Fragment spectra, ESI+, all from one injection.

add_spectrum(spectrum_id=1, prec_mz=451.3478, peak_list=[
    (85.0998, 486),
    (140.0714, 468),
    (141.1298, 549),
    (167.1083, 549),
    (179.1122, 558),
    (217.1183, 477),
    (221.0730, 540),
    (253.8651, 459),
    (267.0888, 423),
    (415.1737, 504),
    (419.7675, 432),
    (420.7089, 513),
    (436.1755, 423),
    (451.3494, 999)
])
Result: Small ions: 140.0714 C7H10NO2+, 85.0998 C6H13+. No confident formula. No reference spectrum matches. Elutes at 8.9 min.

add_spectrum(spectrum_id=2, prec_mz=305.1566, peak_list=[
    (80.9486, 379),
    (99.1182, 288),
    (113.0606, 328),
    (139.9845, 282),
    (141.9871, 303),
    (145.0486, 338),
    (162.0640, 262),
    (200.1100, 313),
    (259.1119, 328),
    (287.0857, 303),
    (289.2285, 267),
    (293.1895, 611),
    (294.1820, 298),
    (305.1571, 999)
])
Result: Small ions: 113.0606 C6H9O2+, 99.1182 C7H15+. No confident formula. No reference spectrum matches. Elutes at 8.9 min.

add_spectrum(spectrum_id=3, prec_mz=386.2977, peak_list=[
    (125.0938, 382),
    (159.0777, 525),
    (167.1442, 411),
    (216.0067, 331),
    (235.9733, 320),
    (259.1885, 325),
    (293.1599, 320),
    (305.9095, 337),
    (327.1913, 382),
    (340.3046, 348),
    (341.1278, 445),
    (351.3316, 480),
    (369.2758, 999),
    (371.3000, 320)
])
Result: Best ion formula, uncertain: C20H40N3O4+. A better scan would help confirm this. Some main peaks are unassigned, so the spectrum may be mixed. Elutes at 5.7 min.

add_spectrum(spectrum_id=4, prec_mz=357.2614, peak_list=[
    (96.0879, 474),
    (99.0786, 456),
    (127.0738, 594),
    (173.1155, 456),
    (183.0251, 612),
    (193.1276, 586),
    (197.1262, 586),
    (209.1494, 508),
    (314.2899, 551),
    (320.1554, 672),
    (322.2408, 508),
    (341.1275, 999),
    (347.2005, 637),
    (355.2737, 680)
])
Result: No confident formula. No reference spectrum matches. Elutes at 5.7 min.

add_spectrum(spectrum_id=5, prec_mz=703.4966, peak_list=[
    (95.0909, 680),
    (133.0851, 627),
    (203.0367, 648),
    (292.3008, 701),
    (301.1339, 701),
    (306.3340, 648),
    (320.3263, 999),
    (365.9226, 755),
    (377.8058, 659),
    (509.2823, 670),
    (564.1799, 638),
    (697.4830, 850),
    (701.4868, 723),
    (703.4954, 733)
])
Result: Best ion formula, uncertain: C36H72NaO11+. Another ion of the same compound would help confirm this. Some main peaks are unassigned, so the spectrum may be mixed. Elutes at 8.5 min.

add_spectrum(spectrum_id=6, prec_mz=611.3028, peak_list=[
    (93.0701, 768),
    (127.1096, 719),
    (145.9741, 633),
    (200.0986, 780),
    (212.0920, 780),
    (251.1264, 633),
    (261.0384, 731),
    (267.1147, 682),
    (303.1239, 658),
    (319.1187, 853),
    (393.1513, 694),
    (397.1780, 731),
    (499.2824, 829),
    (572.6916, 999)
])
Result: Composition C29H48NaO12+; not identified further. Another ion of the same compound would help confirm this. Some main peaks are unassigned, so the spectrum may be mixed. Elutes at 5.2 min.

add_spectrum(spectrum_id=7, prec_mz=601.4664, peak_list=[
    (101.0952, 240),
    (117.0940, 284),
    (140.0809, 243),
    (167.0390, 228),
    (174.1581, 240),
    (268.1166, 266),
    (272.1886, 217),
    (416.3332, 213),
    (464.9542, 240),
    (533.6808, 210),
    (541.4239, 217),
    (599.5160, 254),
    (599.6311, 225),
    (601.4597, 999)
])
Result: Best ion formula, uncertain: C32H66NaO8+. Another ion of the same compound would help confirm this. Some main peaks are unassigned, so the spectrum may be mixed. Elutes at 8.9 min.

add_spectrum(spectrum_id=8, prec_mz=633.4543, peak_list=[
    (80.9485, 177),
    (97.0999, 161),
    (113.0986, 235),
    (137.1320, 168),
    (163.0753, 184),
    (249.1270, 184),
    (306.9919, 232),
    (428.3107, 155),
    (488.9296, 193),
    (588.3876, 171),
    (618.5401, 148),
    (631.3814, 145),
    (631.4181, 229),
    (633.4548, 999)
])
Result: Best ion formula, uncertain: C32H66NaO10+. Another ion of the same compound would help confirm this. Some main peaks are unassigned, so the spectrum may be mixed. Elutes at 7.6 min.

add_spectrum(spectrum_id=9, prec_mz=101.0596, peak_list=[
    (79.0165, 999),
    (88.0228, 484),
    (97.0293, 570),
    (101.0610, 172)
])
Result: Best ion formula, uncertain: C5H9O2+. Another ion of the same compound would help confirm this. Some main peaks are unassigned, so the spectrum may be mixed. Elutes at 1.8 min.

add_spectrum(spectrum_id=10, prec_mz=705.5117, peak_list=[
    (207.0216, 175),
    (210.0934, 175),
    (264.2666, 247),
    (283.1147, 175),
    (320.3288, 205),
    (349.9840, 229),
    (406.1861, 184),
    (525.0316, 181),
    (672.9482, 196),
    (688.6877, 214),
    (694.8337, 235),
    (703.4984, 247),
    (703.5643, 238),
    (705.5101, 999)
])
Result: Best ion formula, uncertain: C36H74NaO11+. Another ion of the same compound would help confirm this. Some main peaks are unassigned, so the spectrum may be mixed. Elutes at 8.2 min.

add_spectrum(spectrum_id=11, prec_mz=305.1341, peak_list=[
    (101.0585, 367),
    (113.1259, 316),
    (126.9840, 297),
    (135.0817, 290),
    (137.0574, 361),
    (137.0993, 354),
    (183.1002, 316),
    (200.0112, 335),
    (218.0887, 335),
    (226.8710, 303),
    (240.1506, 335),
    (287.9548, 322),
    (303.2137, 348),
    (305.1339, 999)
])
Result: Best ion formula, uncertain: C15H22NaO5+. Another ion of the same compound would help confirm this. Some main peaks are unassigned, so the spectrum may be mixed. Elutes at 3.5 min.

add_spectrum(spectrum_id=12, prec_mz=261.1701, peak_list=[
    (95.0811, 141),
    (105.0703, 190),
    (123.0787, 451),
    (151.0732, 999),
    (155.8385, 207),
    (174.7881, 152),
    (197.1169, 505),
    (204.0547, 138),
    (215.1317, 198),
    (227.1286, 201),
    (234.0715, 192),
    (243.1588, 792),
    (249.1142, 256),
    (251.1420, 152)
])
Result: Neutral losses: H2O to 243.1588. No confident formula. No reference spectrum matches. Elutes at 4.2 min.

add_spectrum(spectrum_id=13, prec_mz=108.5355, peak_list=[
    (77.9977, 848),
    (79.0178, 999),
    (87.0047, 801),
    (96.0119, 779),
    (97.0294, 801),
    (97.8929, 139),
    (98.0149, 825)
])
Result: No confident formula. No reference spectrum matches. Elutes at 6.0 min.

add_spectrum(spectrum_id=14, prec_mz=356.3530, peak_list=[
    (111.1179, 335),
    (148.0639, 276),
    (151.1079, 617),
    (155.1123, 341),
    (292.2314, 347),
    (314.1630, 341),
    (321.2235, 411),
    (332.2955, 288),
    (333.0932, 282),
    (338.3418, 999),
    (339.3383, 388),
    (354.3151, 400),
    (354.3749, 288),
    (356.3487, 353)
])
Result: Best ion formula, uncertain: C22H46NO2+. Some main peaks are unassigned, so the spectrum may be mixed. Elutes at 6.7 min.

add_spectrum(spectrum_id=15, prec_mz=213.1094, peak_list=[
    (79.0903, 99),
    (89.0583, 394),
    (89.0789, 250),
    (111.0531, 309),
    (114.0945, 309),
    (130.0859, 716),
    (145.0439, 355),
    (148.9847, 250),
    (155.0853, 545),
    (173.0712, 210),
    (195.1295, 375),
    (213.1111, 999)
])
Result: Small ions: 89.0583 C4H9O2+. No confident formula. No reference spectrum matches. Elutes at 9.8 min.

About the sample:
Organism: Homo sapiens
Instrument: maXis
Method: C18 positive ESI, maXis Q-TOF
Time: week 0
Treatment: personal products before study
Material: skin swab, Foot
Clinical group: healthy
Title: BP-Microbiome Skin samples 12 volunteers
